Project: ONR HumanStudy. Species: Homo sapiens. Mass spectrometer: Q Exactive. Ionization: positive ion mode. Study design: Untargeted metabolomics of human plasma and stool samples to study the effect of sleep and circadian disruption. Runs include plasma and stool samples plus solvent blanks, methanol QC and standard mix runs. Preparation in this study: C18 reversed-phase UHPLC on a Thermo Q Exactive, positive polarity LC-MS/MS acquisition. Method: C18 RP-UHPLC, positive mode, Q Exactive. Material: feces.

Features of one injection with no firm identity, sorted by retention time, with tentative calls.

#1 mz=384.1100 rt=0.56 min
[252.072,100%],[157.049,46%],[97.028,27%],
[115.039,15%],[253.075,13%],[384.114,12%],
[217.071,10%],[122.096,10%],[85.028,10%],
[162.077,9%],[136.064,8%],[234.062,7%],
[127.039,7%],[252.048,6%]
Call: Fragments with one fitting formula: 122.096 C8H12N+, 115.039 C5H7O3+, 85.028 C4H5O2+.

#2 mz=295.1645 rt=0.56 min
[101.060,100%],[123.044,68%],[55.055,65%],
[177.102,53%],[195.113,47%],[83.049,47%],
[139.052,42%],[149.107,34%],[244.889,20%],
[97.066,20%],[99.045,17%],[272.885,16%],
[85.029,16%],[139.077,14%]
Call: Losses from the precursor: C6H10O4 to 149.107. Fragments with one fitting formula: 149.107 C9H13N2+, 99.045 C5H7O2+, 97.066 C6H9O+, 85.029 C4H5O2+, 55.055 C4H7+. Ranked ion formulas (unconfirmed): C15H23N2O4+, score 0.26.

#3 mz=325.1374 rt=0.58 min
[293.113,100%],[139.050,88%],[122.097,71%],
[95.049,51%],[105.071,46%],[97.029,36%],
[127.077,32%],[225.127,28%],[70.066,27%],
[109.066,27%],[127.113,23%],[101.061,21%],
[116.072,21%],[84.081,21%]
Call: Losses from the precursor: CH4O to 293.113. Fragments with one fitting formula: 122.097 C8H12N+, 116.072 C5H10NO2+, 109.066 C7H9O+, 105.071 C8H9+, 101.061 C5H9O2+, 97.029 C5H5O2+, 84.081 C5H10N+, 70.066 C4H8N+.

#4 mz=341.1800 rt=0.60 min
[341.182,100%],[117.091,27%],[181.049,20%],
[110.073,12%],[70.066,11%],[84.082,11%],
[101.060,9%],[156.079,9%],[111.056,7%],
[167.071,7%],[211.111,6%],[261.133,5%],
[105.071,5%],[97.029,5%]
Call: Fragments with one fitting formula: 111.056 C5H7N2O+, 105.071 C8H9+, 101.060 C5H9O2+, 84.082 C5H10N+, 70.066 C4H8N+.

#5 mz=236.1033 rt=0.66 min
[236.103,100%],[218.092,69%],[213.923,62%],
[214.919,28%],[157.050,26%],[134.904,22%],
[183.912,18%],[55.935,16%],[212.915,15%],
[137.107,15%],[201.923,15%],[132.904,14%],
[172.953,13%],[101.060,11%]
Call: Losses from the precursor: H2O to 218.092. Fragments with one fitting formula: 137.107 C8H13N2+.

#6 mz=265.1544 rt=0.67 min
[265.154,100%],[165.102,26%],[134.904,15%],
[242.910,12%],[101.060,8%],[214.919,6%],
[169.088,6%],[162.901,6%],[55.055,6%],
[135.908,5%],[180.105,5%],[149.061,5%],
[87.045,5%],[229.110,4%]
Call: Tentative composition C14H21N2O3+.

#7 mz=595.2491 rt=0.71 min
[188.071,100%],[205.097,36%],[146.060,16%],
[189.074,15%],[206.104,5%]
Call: Ranked ion formulas (unconfirmed): C28H39N2O12+, score 0.10.

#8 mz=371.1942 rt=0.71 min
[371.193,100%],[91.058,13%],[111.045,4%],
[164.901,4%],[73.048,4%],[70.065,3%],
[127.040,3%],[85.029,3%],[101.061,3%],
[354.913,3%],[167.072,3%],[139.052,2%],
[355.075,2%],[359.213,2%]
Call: Fragments with one fitting formula: 111.045 C6H7O2+, 101.061 C5H9O2+, 85.029 C4H5O2+, 70.065 C4H8N+.

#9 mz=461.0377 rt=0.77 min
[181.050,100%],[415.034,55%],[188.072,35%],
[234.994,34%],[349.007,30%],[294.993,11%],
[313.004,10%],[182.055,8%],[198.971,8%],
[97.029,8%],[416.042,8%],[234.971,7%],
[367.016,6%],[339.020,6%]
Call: Losses from the precursor: CH2O2 to 415.034. Fragments with one fitting formula: 97.029 C5H5O2+.

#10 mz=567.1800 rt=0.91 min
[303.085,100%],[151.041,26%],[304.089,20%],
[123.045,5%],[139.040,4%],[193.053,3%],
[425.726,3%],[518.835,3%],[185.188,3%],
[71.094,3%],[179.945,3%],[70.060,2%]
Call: Ranked ion formulas (unconfirmed): C18H36N2O16P+, score 0.09.

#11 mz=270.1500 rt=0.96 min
[114.091,100%],[139.039,31%],[103.039,20%],
[89.060,13%],[253.132,11%],[133.086,11%],
[192.911,11%],[84.960,10%],[248.904,10%],
[87.044,10%] (C4H7O2+),[207.126,9%],[131.071,8%],
[121.086,7%],[183.031,6%]
Call: Tentative composition C17H20NO2+. The call may need more than this one scan. Estimated probability 0.65.

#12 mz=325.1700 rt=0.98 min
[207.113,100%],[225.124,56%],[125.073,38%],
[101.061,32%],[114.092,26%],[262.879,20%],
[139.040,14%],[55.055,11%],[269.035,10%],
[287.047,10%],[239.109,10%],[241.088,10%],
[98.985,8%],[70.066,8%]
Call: Fragments with one fitting formula: 114.092 C6H12NO+, 101.061 C5H9O2+, 70.066 C4H8N+, 55.055 C4H7+.

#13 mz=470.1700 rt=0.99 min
[139.039,100%] (C7H7O3+),[291.085,72%] (C15H15O6+),[123.044,58%] (C7H7O2+),
[165.055,31%] (C9H9O3+),[292.089,14%],[147.046,11%],
[140.044,10%],[273.079,4%],[124.049,3%],
[85.029,3%],[163.040,3%],[207.068,3%],
[151.040,3%],[344.340,2%]
Call: Tentatively Catechin 7-O-glucopyranoside, OCC1OC(Oc2cc(O)c3c(c2)OC(c2ccc(O)c(O)c2)C(O)C3)C(O)C(O)C1O or a related isomer (C21H24O11, [M+NH4]+). Likely class: Flavonoids. Estimated probability 0.53.
Ranked candidates for C21H24O11 [M+NH4]+: Catechin 7-O-glucopyranoside, OCC1OC(Oc2cc(O)c3c(c2)OC(c2ccc(O)c(O)c2)C(O)C3)C(O)C(O)C1O (0.38); Catechin 3-O-glucose, OCC1OC(OC2Cc3c(O)cc(O)cc3OC2c2ccc(O)c(O)c2)C(O)C(O)C1O (0.11); Catechin-5-O-glucoside, OCC1OC(Oc2cc(O)cc3c2CC(O)C(c2ccc(O)c(O)c2)O3)C(O)C(O)C1O (0.10); Catechin 3'-glucoside, OCC1OC(Oc2cc(C3Oc4cc(O)cc(O)c4CC3O)ccc2O)C(O)C(O)C1O (0.04); Catechin 4'-O-glucopyranoside, OCC1OC(Oc2ccc(C3Oc4cc(O)cc(O)c4CC3O)cc2O)C(O)C(O)C1O (0.04); none of these (0.33)

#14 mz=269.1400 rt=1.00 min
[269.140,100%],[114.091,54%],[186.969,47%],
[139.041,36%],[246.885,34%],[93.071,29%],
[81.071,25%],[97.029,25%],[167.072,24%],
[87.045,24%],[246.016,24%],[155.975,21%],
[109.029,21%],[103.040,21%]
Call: Fragments with one fitting formula: 109.029 C6H5O2+, 97.029 C5H5O2+, 93.071 C7H9+, 87.045 C4H7O2+, 81.071 C6H9+.

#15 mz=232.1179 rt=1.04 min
[102.055,100%],[188.071,73%],[113.060,33%] (C6H9O2+),
[146.060,29%],[95.049,24%] (C6H7O+),[197.081,21%] (C10H13O4+ loss of H2O + NH3),
[155.071,18%] (C8H11O3+ loss of C2H7NO2),[151.075,18%] (C9H11O2+ loss of CH7NO3),[99.044,17%] (C5H7O2+),
[215.091,16%] (C10H15O5+ loss of NH3),[109.066,14%] (C7H9O+),[127.075,13%] (C7H11O2+),
[139.039,11%] (C7H7O3+ loss of C3H11NO2),[169.086,11%] (C9H13O3+ loss of CH5NO2)
Call: Composition C10H18NO5+; not identified further. This scan alone may not settle the call. Estimated probability 0.98.

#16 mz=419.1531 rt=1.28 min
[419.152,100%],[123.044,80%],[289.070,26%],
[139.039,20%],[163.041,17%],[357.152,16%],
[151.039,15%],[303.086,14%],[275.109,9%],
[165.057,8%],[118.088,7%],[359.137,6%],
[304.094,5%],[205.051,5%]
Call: Fragments with one fitting formula: 118.088 C5H12NO2+.

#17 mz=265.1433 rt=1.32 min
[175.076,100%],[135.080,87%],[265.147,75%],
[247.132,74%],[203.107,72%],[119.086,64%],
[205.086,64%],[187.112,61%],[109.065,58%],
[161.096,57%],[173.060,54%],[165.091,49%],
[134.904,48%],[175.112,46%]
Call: Losses from the precursor: H2O to 247.132, C6H10O4 to 119.086. Ranked ion formulas (unconfirmed): C15H21O4+, score 0.87. Under C15H21O4+: assigned ions: 247.132 C15H19O3+, 205.086 C12H13O3+, 203.107 C13H15O2+, 187.112 C13H15O+, 175.112 C12H15O+, 175.076 C11H11O2+, 165.091 C10H13O2+, 161.096 C11H13O+, 135.080 C9H11O+, 119.086 C9H11+, 109.065 C7H9O+. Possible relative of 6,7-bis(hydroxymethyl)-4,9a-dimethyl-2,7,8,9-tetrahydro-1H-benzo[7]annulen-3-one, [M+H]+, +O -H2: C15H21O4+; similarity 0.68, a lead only.

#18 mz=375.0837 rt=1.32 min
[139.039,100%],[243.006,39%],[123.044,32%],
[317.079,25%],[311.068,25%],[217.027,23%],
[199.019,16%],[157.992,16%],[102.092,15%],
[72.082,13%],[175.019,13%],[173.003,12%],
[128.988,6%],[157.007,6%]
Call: Losses from the precursor: CH2O2 + H2O to 311.068. Fragments with one fitting formula: 102.092 C5H12NO+, 72.082 C4H10N+. Ranked ion formulas (unconfirmed): C18H19N2O3S2+, score 0.19.

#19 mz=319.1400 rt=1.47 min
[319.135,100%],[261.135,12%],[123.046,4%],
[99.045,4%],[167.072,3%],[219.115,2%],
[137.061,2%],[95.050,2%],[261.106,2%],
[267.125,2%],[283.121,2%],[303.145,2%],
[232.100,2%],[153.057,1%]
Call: Losses from the precursor: 2 H2O to 283.121. Fragments with one fitting formula: 99.045 C5H7O2+.

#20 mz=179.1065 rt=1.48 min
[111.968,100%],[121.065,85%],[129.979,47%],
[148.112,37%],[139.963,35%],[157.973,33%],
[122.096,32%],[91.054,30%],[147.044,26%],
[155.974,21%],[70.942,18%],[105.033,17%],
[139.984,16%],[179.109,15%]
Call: C11H15O2+; most likely C11H14O2 as [M+H]+. No structure assigned. Some main peaks are unassigned, so the spectrum may be mixed.

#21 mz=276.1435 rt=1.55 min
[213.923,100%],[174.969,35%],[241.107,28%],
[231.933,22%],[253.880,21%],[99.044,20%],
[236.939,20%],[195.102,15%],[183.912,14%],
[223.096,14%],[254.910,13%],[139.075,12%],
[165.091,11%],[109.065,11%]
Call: Composition C12H22NO6+; not identified further. This scan alone may not settle the call. Some main peaks are unassigned, so the spectrum may be mixed.

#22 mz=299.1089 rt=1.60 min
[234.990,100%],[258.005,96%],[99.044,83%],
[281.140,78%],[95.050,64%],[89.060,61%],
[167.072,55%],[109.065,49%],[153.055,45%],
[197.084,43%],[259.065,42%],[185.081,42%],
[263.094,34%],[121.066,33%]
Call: Fragments with one fitting formula: 95.050 C6H7O+, 89.060 C4H9O2+.

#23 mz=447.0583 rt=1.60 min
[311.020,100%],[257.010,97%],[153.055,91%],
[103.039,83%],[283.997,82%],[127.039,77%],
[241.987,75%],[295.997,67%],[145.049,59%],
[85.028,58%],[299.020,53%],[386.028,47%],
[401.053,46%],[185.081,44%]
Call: Losses from the precursor: CH2O2 to 401.053. Fragments with one fitting formula: 103.039 C4H7O3+, 85.028 C4H5O2+. Ranked ion formulas (unconfirmed): C17H19O12S+, score 0.24; C20H16ClN2O8+, score 0.12.

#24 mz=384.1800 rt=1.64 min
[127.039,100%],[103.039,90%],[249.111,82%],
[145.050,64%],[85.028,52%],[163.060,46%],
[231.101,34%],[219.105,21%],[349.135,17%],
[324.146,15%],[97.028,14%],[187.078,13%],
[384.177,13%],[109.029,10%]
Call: Fragments with one fitting formula: 109.029 C6H5O2+, 103.039 C4H7O3+, 85.028 C4H5O2+.

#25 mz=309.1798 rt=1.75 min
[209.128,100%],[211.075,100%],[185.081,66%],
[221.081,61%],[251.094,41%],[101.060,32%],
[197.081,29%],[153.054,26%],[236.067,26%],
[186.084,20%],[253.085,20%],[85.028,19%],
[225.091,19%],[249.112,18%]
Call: Fragments with one fitting formula: 85.028 C4H5O2+. Ranked ion formulas (unconfirmed): C16H25N2O4+, score 0.09.

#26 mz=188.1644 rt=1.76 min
[188.164,100%] (C10H22NO2+ precursor),[87.044,58%] (C4H7O2+),[86.060,45%] (C4H8NO+),
[102.128,23%] (C6H16N+ loss of C4H6O2),[138.091,12%],[121.966,10%],
[170.156,8%],[110.096,7%] (C7H12N+ loss of C3H10O2),[170.120,7%],
[156.102,6%],[166.984,5%],[164.983,5%],
[153.091,4%],[165.982,4%]
Call: C10H22NO2+; most likely C10H21NO2 as [M+H]+. No structure assigned. This scan alone may not settle the call. Estimated probability 0.92.
Ranked candidates for C10H21NO2 [M+H]+: 4-(hexylamino)butanoic acid, CCCCCCNCCCC(=O)O (0.43); none of these (0.57)

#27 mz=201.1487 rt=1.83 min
[131.974,100%],[97.065,96%] (C6H9O+),[113.964,90%],
[99.080,79%] (C6H11O+),[179.070,76%],[71.049,70%] (C4H7O+),
[183.138,53%] (C11H19O2+ loss of H2O),[95.085,52%] (C7H11+),[73.065,46%] (C4H9O+),
[93.070,36%] (C7H9+),[159.970,30%],[137.096,28%] (C9H13O+ loss of C2H8O2),
[128.951,27%],[149.985,26%]
Call: C11H21O3+; most likely C11H20O3 as [M+H]+. No structure assigned. Estimated probability 0.87.

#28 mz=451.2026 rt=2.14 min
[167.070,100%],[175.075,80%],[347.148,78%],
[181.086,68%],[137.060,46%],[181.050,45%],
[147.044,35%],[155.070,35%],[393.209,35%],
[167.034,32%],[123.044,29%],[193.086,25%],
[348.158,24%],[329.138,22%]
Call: No annotation.

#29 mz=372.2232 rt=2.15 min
[89.060,100%] (C4H9O2+),[73.029,79%] (C3H5O2+),[133.086,73%] (C6H13O3+),
[327.200,36%] (C14H31O8+ loss of CH3NO),[123.044,24%] (C7H7O2+),[177.112,24%] (C8H17O4+),
[116.070,18%],[95.049,18%] (C6H7O+),[99.045,17%] (C5H7O2+),
[355.125,16%],[137.060,16%] (C8H9O2+),[315.091,14%],
[109.066,14%] (C7H9O+),[86.097,14%]
Call: C15H34NO9+; most likely C15H30O9 as [M+NH4]+. No structure assigned. Estimated probability 0.75.
Ranked candidates for C15H30O9 [M+NH4]+: O=C(O)CCOCCOCCOCCOCCOCCOCCO (0.44); none of these (0.56)
